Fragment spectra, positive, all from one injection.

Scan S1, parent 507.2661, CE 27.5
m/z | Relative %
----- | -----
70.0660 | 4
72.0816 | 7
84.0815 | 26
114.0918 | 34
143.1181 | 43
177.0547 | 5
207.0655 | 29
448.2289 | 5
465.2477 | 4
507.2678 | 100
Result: Fragments with one fitting formula: 143.1181 C7H15N2O+, 114.0918 C6H12NO+. No confident formula. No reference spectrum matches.

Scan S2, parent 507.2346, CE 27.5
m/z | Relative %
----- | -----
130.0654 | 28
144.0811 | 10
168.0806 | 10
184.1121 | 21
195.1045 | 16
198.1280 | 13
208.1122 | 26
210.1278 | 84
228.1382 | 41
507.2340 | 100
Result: Fragments with one fitting formula: 144.0811 C10H10N+, 130.0654 C9H8N+. Formula candidates: C25H35N2O9+ (97% of fragment height). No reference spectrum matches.

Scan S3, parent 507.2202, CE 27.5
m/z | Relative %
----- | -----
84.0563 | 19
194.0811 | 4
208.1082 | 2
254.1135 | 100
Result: Possibly a dimer of the ion at 254.1135. No confident formula. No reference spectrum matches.

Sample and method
Species named by the depositors: Selaginella moellendorffii
Mass spectrometer: Q Exactive
Data set: Reference metabolome of Selaginella moellendorffii, several tissues, redundant spectra removed
